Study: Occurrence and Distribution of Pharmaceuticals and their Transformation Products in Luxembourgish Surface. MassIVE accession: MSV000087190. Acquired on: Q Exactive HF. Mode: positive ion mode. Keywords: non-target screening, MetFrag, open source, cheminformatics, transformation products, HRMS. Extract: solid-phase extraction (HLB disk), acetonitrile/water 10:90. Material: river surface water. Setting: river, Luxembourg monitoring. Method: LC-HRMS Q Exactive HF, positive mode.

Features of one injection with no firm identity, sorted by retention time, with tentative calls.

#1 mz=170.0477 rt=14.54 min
70.065 93 C4H8N+ (H4O4S lost)
108.011 100 C2H6NO2S+ (C2H6O2 lost)
134.027 31 C4H8NO2S+ (2 H2O lost)
142.123 16
152.037 696 C4H10NO3S+ (H2O lost)
152.107 16
170.048 999 precursor
-> Tentatively 2-(2-hydroxyethylamino)ethanesulfonic acid, O=S(=O)(O)CCNCCO (C4H11NO4S, [M+H]+). Class: Organic sulfonic acids and derivatives. Confidence 0.58.
Structure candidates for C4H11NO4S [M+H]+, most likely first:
  2-(2-hydroxyethylamino)ethanesulfonic acid, O=S(=O)(O)CCNCCO (0.58)
  something else (0.42)

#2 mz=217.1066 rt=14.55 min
55.054 22
80.948 18
83.049 36 C5H7O+
83.085 41 C6H11+
85.065 26 C5H9O+
89.060 74 C4H9O2+
101.060 55 C5H9O2+
111.044 234 C6H7O2+
111.080 15
119.085 14
127.075 23
129.054 99 C6H9O3+ (C4H8O2 lost)
133.101 17
155.070 657 C8H11O3+ (C2H6O2 lost)
157.101 25
159.081 16
159.117 26
161.096 16
171.117 27
173.081 480 C8H13O4+ (C2H4O lost)
173.132 15
175.112 26
189.090 14
189.127 21
199.096 62 C10H15O4+ (H2O lost)
199.112 21
199.148 21
217.105 999 precursor
-> [M+H]+ of C10H16O5; a weak lead is Lactone G (AA-DEG), O=C1CCCCC(=O)OCCOCCO1 or something close to it. Confidence 0.61.
Structure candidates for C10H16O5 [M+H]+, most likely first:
  Lactone G (AA-DEG), O=C1CCCCC(=O)OCCOCCO1 (0.46)
  something else (0.54)

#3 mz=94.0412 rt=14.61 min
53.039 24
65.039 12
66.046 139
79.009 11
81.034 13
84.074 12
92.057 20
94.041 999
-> Neutral losses: CO to 66.046. Small ions: 65.039 C5H5+, 53.039 C4H5+.

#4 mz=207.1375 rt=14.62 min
89.060 114
99.044 102 C5H7O2+
105.070 64 C8H9+
107.086 58 C8H11+
109.065 62 C7H9O+ (C6H10O lost)
119.085 102 C9H11+ (C4H8O2 lost)
121.065 64 C8H9O+ (C5H10O lost)
121.101 88 C9H13+ (C4H6O2 lost)
123.080 146 C8H11O+ (C5H8O lost)
133.101 110 C10H13+ (C3H6O2 lost)
137.096 127 C9H13O+ (C4H6O lost)
147.081 91 C10H11O+ (C3H8O lost)
147.117 263 C11H15+ (C2H4O2 lost)
149.096 405 C10H13O+ (C3H6O lost)
151.075 83 C9H11O2+ (C4H8 lost)
161.060 279
161.096 134 C11H13O+ (C2H6O lost)
161.132 152 C12H17+ (CH2O2 lost)
163.075 96 C10H11O2+ (C3H8 lost)
163.111 64 C11H15O+ (C2H4O lost)
165.091 89 C10H13O2+ (C3H6 lost)
165.127 200 C11H17O+ (C2H2O lost)
171.117 96 C13H15+ (2 H2O lost)
175.075 69
179.070 131
189.091 101
189.127 247 C13H17O+ (H2O lost)
207.138 999 precursor
-> C13H19O2+; most likely C13H18O2 as [M+H]+. No structure assigned. Confidence 0.76.
Structure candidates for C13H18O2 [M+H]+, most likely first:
  4-Oxo-b-ionone, CC(=O)C=CC1=C(C)C(=O)CCC1(C)C (0.07)
  CC1=CCC2(O1)C(C)=CC(=O)CC2(C)C (0.06)
  3,5,5-trimethyl-4-[(E)-3-oxobut-1-enyl]cyclohex-3-en-1-one, CC(=O)C=CC1=C(C)CC(=O)CC1(C)C (0.05)
  something else (0.82)

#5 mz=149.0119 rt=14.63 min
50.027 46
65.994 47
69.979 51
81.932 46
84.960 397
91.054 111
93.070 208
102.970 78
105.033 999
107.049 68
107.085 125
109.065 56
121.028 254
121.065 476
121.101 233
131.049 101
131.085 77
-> No confident match or formula.

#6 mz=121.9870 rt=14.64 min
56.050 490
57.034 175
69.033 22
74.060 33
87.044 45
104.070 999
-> No confident match or formula.

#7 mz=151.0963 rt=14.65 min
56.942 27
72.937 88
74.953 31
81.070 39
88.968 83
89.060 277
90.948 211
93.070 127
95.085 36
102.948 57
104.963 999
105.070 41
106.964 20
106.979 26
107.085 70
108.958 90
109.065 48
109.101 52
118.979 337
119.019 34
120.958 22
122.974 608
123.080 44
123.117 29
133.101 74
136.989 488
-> C6H15O4+; most likely C6H14O4 as [M+H]+. No structure assigned. Much of the strong signal is not assigned to this ion.

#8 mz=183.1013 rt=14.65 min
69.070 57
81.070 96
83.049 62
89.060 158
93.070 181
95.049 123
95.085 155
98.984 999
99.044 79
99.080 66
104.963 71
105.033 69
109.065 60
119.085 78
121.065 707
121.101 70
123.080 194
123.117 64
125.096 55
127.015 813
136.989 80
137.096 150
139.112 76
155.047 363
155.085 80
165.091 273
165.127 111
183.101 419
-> C10H15O3+; most likely C10H14O3 as [M+H]+. No structure assigned.

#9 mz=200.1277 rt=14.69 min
74.096 341 C4H12N+
75.100 149
84.065 94
89.060 211 C4H9O2+
95.049 109 C6H7O+
121.065 329 C8H9O+ (C2H9NO2 lost)
126.091 253 C7H12NO+ (C3H6O2 lost)
172.097 178 C8H14NO3+ (C2H4 lost)
182.097 158
186.024 170
200.128 999 precursor
-> C10H18NO3+; most likely C10H17NO3 as [M+H]+. No structure assigned. Confidence 0.79.

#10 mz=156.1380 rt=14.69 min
58.065 999 C3H8N+ (C6H10O lost)
83.049 78 C5H7O+ (C4H11N lost)
156.138 953 precursor
-> Likely Triacetonamine, CC1(C)CC(=O)CC(C)(C)N1 or a close isomer (C9H17NO, [M+H]+). Confidence 0.72.
Structure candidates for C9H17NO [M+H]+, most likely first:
  Triacetonamine, CC1(C)CC(=O)CC(C)(C)N1 (0.46)
  something else (0.54)

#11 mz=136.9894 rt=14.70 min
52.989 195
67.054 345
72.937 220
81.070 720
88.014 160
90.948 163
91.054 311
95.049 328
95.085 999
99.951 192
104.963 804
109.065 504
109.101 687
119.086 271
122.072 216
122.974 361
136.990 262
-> Probably not a sample metabolite as such: iron adduct ion, FeC2H9O3+. This scan alone may not settle the call. Confidence 0.95.

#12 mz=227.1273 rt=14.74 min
89.060 294 C4H9O2+
90.977 338
91.054 32
93.070 166 C7H9+
95.049 36
95.086 34
109.101 33
121.065 999 C8H9O+
121.101 39
125.096 36
135.117 38
139.075 35
149.133 31
153.091 31
157.101 54
165.091 143 C10H13O2+ (C2H6O2 lost)
167.107 40 C10H15O2+ (C2H4O2 lost)
171.117 48
181.101 33
183.117 63
185.096 63
185.133 32
199.112 90
209.096 38
209.117 47 C12H17O3+ (H2O lost)
209.153 30
211.904 34
227.127 102 precursor
-> Tentatively 2-[2-(2-phenoxyethoxy)ethoxy]ethanol, OCCOCCOCCOc1ccccc1 (C12H18O4, [M+H]+). Confidence 0.58.
Structure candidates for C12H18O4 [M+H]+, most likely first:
  2-[2-(2-phenoxyethoxy)ethoxy]ethanol, OCCOCCOCCOc1ccccc1 (0.58)
  2-[1-(2-phenoxyethoxy)ethoxy]ethanol, CC(OCCO)OCCOc1ccccc1 (0.05)
  something else (0.37)

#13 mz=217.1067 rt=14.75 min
55.054 27 C4H7+
80.948 20
83.049 43 C5H7O+
83.086 33 C6H11+
85.065 27 C5H9O+
87.044 14
89.023 17
89.060 71 C4H9O2+
93.070 15
101.060 58 C5H9O2+
107.085 13
111.044 220 C6H7O2+
127.075 17
129.055 105 C6H9O3+ (C4H8O2 lost)
147.117 14
155.070 607 C8H11O3+ (C2H6O2 lost)
157.101 32
159.117 18
161.096 17
171.117 24
173.081 421 C8H13O4+ (C2H4O lost)
175.112 24
189.127 22
199.075 17
199.096 60 C10H15O4+ (H2O lost)
199.112 26
199.148 22
217.105 999 precursor
-> [M+H]+ of C10H16O5; a weak lead is Lactone G (AA-DEG), O=C1CCCCC(=O)OCCOCCO1 or something close to it. Confidence 0.60.
Structure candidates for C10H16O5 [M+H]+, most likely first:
  Lactone G (AA-DEG), O=C1CCCCC(=O)OCCOCCO1 (0.46)
  something else (0.54)

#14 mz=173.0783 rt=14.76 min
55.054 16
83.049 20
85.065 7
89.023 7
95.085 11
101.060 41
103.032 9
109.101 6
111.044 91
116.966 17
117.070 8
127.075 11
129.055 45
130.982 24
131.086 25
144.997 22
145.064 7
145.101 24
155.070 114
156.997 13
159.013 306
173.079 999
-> Ion formula probably C6H14NaO4+. This spectrum alone may not be enough to confirm it.

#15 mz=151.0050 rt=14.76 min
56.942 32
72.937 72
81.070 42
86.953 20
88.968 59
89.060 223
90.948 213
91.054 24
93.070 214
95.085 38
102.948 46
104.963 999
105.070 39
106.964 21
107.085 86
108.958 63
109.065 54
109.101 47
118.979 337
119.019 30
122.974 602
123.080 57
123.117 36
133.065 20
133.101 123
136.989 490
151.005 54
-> Likely inorganic or metal-containing ion. Confidence 0.80.

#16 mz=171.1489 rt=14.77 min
57.070 28 C4H9+
72.044 161 C3H6NO+ (C6H13N lost)
73.028 27
83.085 46 C6H11+ (C3H8N2O lost)
87.044 16
89.071 434 C3H9N2O+ (C6H10 lost)
107.085 13
111.044 10
111.080 18 C7H11O+ (C2H8N2 lost)
115.039 11
125.096 15
143.049 11
143.086 23
153.041 13
153.091 31
156.093 13
157.018 41
171.149 999 precursor
-> C9H19N2O+; most likely C9H18N2O as [M+H]+. No structure assigned. Confidence 0.86.
Structure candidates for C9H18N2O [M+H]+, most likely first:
  3-Cyclohexyl-1,1-dimethylurea, CN(C)C(=O)NC1CCCCC1 (0.34)
  something else (0.66)

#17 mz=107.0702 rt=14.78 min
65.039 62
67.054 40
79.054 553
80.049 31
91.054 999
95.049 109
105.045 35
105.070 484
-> Ion formula probably C4H11O3+. This spectrum alone may not be enough to confirm it.

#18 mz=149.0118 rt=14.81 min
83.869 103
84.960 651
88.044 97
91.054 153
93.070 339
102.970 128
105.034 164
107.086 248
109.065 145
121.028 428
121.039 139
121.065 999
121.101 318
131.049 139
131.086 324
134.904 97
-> Neutral losses: C2H6O to 102.970.

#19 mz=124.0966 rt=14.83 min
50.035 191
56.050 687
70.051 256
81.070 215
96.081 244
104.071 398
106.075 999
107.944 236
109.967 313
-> Ion formula probably C4H14NO3+. This scan alone may not settle the call.
